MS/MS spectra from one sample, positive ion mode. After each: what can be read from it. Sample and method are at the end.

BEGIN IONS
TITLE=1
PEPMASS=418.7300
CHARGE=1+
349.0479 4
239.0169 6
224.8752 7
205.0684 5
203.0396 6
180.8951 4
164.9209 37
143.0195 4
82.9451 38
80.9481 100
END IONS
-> Reads as inorganic or metal-containing ion. tR 0.3 min.

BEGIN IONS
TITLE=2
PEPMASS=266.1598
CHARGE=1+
199.0967 54 C10H15O4+
173.0810 27 C8H13O4+
166.0865 32 C9H12NO2+
131.9745 42
125.0598 21 C7H9O2+
120.0809 100
113.9639 88
86.0965 46
74.0604 67
70.0655 26
END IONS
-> The ion is C11H24NO6+. This scan alone may not settle the call. tR 1.3 min.

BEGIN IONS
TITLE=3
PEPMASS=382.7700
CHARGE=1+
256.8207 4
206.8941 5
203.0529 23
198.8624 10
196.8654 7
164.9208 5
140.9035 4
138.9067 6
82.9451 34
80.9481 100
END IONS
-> Reads as inorganic or metal-containing ion. tR 0.3 min.

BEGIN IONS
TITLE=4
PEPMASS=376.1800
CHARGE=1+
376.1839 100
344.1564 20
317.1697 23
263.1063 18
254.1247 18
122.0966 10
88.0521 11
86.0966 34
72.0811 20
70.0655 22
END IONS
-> Small ions: 122.0966 C8H12N+, 86.0966 C5H12N+, 72.0811 C4H10N+, 70.0655 C4H8N+. Commonly read as 86.0966 (leucine or isoleucine immonium), 70.0655 (proline immonium), though other structures fit. tR 0.7 min.

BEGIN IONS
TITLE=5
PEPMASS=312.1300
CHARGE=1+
312.1301 100 C12H18N5O5+ precursor
280.1037 49 C11H14N5O4+
250.1434 20
208.0832 67 C8H10N5O2+
197.1291 12 C10H17N2O2+
169.1336 18 C9H17N2O+
136.0758 24 C8H10NO+
124.0760 15 C7H10NO+
104.0530 14
70.0654 27 C4H8N+
END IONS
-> C12H18N5O5+; most likely C12H17N5O5 as [M+H]+. No structure assigned. This scan alone may not settle the call. tR 1.0 min.
Candidates for C12H17N5O5 [M+H]+, with the chance of each: COCNc1ncnc2c1ncn2C1OC(CO)C(O)C1O (30%) | other (70%)

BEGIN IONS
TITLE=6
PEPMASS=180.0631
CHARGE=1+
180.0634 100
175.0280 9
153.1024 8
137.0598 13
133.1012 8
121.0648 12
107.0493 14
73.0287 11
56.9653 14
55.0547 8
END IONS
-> Tentative composition C7H11NNaO3+. This ion alone may not settle the call. tR 0.6 min.

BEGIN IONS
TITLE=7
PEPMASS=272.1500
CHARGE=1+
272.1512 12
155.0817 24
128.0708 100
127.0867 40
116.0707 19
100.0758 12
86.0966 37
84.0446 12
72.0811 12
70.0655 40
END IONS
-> Small ions: 116.0707 C5H10NO2+, 86.0966 C5H12N+, 84.0446 C4H6NO+, 72.0811 C4H10N+, 70.0655 C4H8N+. Commonly read as 86.0966 (leucine or isoleucine immonium), 70.0655 (proline immonium), though other structures fit. tR 0.5 min.

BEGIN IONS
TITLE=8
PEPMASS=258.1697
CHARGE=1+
258.1698 100 C13H24NO4+ precursor
212.1392 12
199.1080 65
166.0861 16
123.1170 24 C9H15+
86.0966 32 C5H12N+
84.9599 15
72.0811 11 C4H10N+
70.0654 10 C4H8N+
58.0656 63 C3H8N+
END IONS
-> Tentative composition C13H24NO4+. This scan alone may not settle the call. tR 1.0 min.

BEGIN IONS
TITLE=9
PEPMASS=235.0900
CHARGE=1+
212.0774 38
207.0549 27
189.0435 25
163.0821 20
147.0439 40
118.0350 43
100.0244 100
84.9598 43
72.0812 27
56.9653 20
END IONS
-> Unknown. tR 1.2 min.

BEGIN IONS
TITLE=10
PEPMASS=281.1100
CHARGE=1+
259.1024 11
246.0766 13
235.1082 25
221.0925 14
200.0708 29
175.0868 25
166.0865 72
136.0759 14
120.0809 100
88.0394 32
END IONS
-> Small ions: 120.0809 C8H10N+, 88.0394 C3H6NO2+. Commonly read as 120.0809 (phenylalanine immonium), though other structures fit. tR 1.1 min.

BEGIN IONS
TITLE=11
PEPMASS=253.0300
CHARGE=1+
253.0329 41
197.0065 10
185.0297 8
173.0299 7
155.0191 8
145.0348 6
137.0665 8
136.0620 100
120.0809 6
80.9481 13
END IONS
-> No annotation. tR 0.3 min.

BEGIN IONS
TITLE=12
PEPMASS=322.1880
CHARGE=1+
303.1409 11
247.1444 10 C14H19N2O2+
219.1496 49 C13H19N2O+
175.1077 10 C7H15N2O3+
160.0341 25
148.0608 11
136.0619 14 C5H6N5+
120.0808 100 C8H10N+
86.0966 11 C5H12N+
72.0811 46 C4H10N+
END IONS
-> Tentative composition C15H24N5O3+. This ion alone may not settle the call. tR 1.0 min.

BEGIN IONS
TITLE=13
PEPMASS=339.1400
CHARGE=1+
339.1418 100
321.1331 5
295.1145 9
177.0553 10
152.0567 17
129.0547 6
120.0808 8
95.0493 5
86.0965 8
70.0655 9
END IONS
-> Small ions: 120.0808 C8H10N+, 86.0965 C5H12N+, 70.0655 C4H8N+. Commonly read as 120.0808 (phenylalanine immonium), 86.0965 (leucine or isoleucine immonium), 70.0655 (proline immonium), though other structures fit. tR 1.6 min.

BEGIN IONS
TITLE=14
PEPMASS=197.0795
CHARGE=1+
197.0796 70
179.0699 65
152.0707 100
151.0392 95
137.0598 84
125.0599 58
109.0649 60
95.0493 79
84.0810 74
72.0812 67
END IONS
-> Losses from the precursor: H2O to 179.0699. tR 1.6 min.

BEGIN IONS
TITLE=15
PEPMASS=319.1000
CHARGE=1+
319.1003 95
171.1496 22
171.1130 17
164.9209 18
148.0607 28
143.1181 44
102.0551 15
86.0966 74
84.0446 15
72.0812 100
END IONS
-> Small ions: 102.0551 C4H8NO2+, 86.0966 C5H12N+, 84.0446 C4H6NO+, 72.0812 C4H10N+. Commonly read as 86.0966 (leucine or isoleucine immonium), 84.0446 (glutamate or glutamine fragment), though other structures fit. tR 0.4 min.

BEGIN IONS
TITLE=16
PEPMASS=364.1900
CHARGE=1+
364.1870 12 C18H26N3O5+ precursor
347.1678 16
245.1291 13 C14H17N2O2+
217.1347 8 C13H17N2O+
217.1179 60 C9H17N2O4+
176.1073 8 C11H14NO+
120.0809 37 C8H10N+
116.0708 20 C5H10NO2+
86.0967 7 C5H12N+
70.0655 100 C4H8N+
END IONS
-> Tentative composition C18H26N3O5+. tR 1.6 min.

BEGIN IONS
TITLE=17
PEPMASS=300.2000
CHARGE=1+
283.1750 39 C12H27O7+
185.1285 11
177.1122 16
157.1337 40
141.1025 10
133.0861 55 C6H13O3+
116.0707 99
89.0598 100 C4H9O2+
86.0966 51
70.0655 49
END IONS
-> Tentative composition C12H30NO7+. This scan alone may not settle the call. tR 1.5 min.

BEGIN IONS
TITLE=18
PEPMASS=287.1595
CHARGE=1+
203.1393 56 C9H19N2O3+
157.1338 25 C8H17N2O+
144.0810 14 C10H10N+
143.1181 53 C7H15N2O+
132.1021 100 C6H14NO2+
129.1024 15 C6H13N2O+
116.0707 81 C5H10NO2+
86.0966 85 C5H12N+
72.0811 20 C4H10N+
70.0655 34 C4H8N+
END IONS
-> Tentative composition C13H23N2O5+. Class: Carboxylic acids and derivatives. tR 1.6 min.

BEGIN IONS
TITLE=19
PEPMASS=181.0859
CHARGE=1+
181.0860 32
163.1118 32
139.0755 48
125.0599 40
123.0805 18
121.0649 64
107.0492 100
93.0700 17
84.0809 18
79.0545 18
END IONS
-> Losses from the precursor: C2H2O to 139.0755, C2H4O2 to 121.0649. Small ions: 93.0700 C7H9+, 79.0545 C6H7+. tR 1.5 min.

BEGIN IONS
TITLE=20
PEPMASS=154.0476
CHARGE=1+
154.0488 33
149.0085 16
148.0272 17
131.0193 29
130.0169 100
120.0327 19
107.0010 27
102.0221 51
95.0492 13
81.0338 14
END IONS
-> No confident match or formula. tR 0.4 min.

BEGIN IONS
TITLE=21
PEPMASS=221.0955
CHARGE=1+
197.9920 50
179.9815 50
175.0872 28
150.0587 100 C5H12NO2S+
133.0321 26 C5H9O2S+
127.0867 18 C6H11N2O+
104.0530 35 C4H10NS+
100.0245 27
74.0604 27 C3H8NO+
56.0500 13 C3H6N+
END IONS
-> C8H17N2O3S+; most likely C8H16N2O3S as [M+H]+. No structure assigned. Class: Carboxylic acids and derivatives. tR 0.4 min.
Candidates for C8H16N2O3S [M+H]+, with the chance of each: Alanyl-methionine, CSCCC(NC(=O)C(C)N)C(=O)O (38%) | 2-(3-aminopropanoylamino)-4-methylsulfanylbutanoic acid, CSCCC(NC(=O)CCN)C(=O)O (10%) | other (52%)

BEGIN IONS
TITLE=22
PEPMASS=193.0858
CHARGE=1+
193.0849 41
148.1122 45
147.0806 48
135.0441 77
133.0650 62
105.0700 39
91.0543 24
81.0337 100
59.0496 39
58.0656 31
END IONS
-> Losses from the precursor: CH2O2 to 147.0806, C2H4O2 to 133.0650. Small ions: 105.0700 C8H9+, 91.0543 C7H7+, 59.0496 C3H7O+, 58.0656 C3H8N+. Commonly read as 91.0543 (benzyl or tropylium), though other structures fit. tR 1.6 min.

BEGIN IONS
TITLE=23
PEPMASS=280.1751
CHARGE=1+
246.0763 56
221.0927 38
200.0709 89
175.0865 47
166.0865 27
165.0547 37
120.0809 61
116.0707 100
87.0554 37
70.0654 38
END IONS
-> Small ions: 116.0707 C5H10NO2+, 87.0554 C3H7N2O+, 70.0654 C4H8N+. Commonly read as 70.0654 (proline immonium), though other structures fit. tR 0.8 min.

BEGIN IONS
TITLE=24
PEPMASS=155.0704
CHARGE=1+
155.0707 60 C8H11O3+ precursor
138.0551 59
131.9743 46
113.9638 100
109.0648 59 C7H9O+
95.0492 72 C6H7O+
81.0701 49 C6H9+
81.0337 43 C5H5O+
72.9374 48
67.0546 52 C5H7+
END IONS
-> The ion is C8H11O3+. tR 0.7 min.

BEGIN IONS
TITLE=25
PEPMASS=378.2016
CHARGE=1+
279.1336 33 C14H19N2O4+
233.1319 8 C18H17+
231.0979 43 C9H15N2O5+
217.1343 7 C13H17N2O+
169.1338 10 C9H17N2O+
120.0809 24 C8H10N+
116.0707 20 C5H10NO2+
86.0966 10 C5H12N+
72.0811 10 C4H10N+
70.0655 100 C4H8N+
END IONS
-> Tentatively Tyr-Val-Pro, CC(C)C(NC(=O)C(N)Cc1ccc(O)cc1)C(=O)N1CCCC1C(=O)O or a related isomer (C19H27N3O5, [M+H]+). Class: Carboxylic acids and derivatives. This scan alone may not settle the call. tR 1.6 min.
Candidates for C19H27N3O5 [M+H]+, with the chance of each: Val-Tyr-Pro, CC(C)C(N)C(=O)NC(Cc1ccc(O)cc1)C(=O)N1CCCC1C(=O)O (22%) | Tyr-Val-Pro, CC(C)C(NC(=O)C(N)Cc1ccc(O)cc1)C(=O)N1CCCC1C(=O)O (16%) | other (62%)

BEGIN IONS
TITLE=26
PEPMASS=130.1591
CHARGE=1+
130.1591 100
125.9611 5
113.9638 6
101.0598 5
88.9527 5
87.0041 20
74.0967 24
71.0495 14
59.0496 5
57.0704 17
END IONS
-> The ion is C8H20N+. tR 1.3 min.

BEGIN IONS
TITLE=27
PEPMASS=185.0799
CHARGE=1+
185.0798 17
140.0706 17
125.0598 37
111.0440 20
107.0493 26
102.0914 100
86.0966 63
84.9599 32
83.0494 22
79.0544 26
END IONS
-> Losses from the precursor: C2H4O2 to 125.0598. Small ions: 79.0544 C6H7+. tR 0.7 min.

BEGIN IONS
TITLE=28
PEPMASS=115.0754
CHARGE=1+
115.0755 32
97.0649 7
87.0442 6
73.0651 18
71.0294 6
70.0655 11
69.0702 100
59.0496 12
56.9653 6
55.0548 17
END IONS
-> Losses from the precursor: C2H2O to 73.0651, CH2O2 to 69.0702, C2H4O2 to 55.0548. Small ions: 87.0442 C4H7O2+, 70.0655 C4H8N+, 69.0702 C5H9+, 59.0496 C3H7O+, 55.0548 C4H7+. tR 1.2 min.

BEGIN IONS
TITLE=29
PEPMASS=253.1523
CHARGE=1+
253.1517 100 C11H22N2NaO3+ precursor
206.1028 15
189.0075 10
182.0807 8
154.0841 11 C6H13NNaO2+
152.0568 9
140.0683 21 C5H11NNaO2+
136.0757 14 C8H10NO+
136.0622 13
120.0809 15 C8H10N+
END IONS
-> C11H22N2NaO3+; most likely C11H22N2O3 as [M+Na]+. No structure assigned. Class: Carboxylic acids and derivatives. This scan alone may not settle the call. tR 0.6 min.

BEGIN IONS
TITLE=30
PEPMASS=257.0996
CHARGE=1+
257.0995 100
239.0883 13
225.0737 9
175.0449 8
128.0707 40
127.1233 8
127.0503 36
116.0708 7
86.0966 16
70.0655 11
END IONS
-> Losses from the precursor: H2O to 239.0883, CH4O to 225.0737. Small ions: 127.0503 C5H7N2O2+, 116.0708 C5H10NO2+, 86.0966 C5H12N+, 70.0655 C4H8N+. Commonly read as 86.0966 (leucine or isoleucine immonium), 70.0655 (proline immonium), though other structures fit. tR 0.5 min.

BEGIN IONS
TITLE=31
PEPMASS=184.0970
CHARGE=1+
184.0970 100 C9H14NO3+ precursor
142.0864 89 C7H12NO2+
138.0915 43 C8H12NO+
138.0550 20 C7H8NO2+
128.1071 30 C7H14NO+
125.0599 16 C7H9O2+
123.0805 15 C8H11O+
113.9637 14
84.9598 23
70.0655 13 C4H8N+
END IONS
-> C9H14NO3+; most likely C9H13NO3 as [M+H]+. No structure assigned. tR 1.2 min.
Candidates for C9H13NO3 [M+H]+, with the chance of each: 2-acetamidohept-6-ynoic acid, C#CCCCC(NC(C)=O)C(=O)O (5%) | 2-(hex-5-ynoylamino)propanoic acid, C#CCCCC(=O)NC(C)C(=O)O (5%) | other (90%)

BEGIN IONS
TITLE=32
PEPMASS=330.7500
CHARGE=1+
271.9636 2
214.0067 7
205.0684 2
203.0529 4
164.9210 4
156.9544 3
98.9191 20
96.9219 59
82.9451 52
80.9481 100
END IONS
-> Reads as inorganic or metal-containing ion. tR 0.3 min.

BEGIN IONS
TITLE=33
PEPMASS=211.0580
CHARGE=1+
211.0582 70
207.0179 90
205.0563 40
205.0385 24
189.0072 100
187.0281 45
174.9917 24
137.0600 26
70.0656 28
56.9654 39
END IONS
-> No annotation. tR 0.7 min.

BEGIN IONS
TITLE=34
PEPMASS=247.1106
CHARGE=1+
247.1098 16 C10H19N2O3S+ precursor
187.1077 16 C8H15N2O3+
134.0813 26 C5H12NO3+
132.1020 29 C6H14NO2+
116.0707 79 C5H10NO2+
104.0529 49 C4H10NS+
86.0966 100 C5H12N+
72.0811 20 C4H10N+
70.0655 19 C4H8N+
56.0500 22 C3H6N+
END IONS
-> Tentatively Methionylproline, CSCCC(N)C(=O)N1CCCC1C(=O)O or a related isomer (C10H18N2O3S, [M+H]+). Class: Carboxylic acids and derivatives. tR 0.8 min.
Candidates for C10H18N2O3S [M+H]+, with the chance of each: Methionylproline, CSCCC(N)C(=O)N1CCCC1C(=O)O (69%) | other (31%)

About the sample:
Source given for the study: environmental samples
MS platform: Q Exactive
Study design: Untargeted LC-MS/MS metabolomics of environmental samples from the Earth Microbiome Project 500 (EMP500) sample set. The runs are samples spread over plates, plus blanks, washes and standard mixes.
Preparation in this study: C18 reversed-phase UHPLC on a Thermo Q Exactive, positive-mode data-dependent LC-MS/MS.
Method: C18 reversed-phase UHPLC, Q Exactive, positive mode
Project: EMP 500 Metabolomics
